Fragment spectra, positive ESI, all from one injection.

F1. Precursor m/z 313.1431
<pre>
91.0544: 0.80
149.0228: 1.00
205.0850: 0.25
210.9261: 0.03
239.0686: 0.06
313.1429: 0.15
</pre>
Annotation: [M+H]+ of C19H20O4; probably Benzyl butyl phthalate, CCCCOC(=O)c1ccccc1C(=O)OCc1ccccc1 or a near isomer. Class: Benzene and substituted derivatives. Retention 54 s.
Assigned peaks: 91.0544 = C7H7+ | 149.0228 = C8H5O3+ | 205.0850 = C12H13O3+ | 239.0686 = C15H11O3+ (C4H10O lost) | 313.1429 = precursor
Chance of each structure for C19H20O4 [M+H]+: 0.45 Benzyl butyl phthalate, CCCCOC(=O)c1ccccc1C(=O)OCc1ccccc1 | 0.55 something else

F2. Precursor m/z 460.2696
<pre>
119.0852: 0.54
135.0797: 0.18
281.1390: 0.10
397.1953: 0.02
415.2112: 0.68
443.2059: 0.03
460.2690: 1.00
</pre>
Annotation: Ion formula probably C26H38NO6+. Retention 45 s.
Assigned peaks: 119.0852 = C9H11+ | 135.0797 = C9H11O+ | 281.1390 = C15H21O5+ | 415.2112 = C24H31O6+ (C2H7N lost) | 460.2690 = precursor

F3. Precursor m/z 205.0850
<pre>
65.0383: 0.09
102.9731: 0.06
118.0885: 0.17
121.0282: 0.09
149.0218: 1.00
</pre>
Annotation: Ion formula probably C12H13O3+. Retention 66 s.
Assigned peaks: 65.0383 = C5H5+ | 121.0282 = C7H5O2+ (C5H8O lost) | 149.0218 = C8H5O3+ (C4H8 lost)
Chance of each structure for C12H14O4 [M+H-H2O]+: 0.13 Monobutyl phthalate, CCCCOC(=O)c1ccccc1C(=O)O | 0.87 something else

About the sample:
Run type: standard
Material: lipid standards
Method: QTOF positive mode
Project: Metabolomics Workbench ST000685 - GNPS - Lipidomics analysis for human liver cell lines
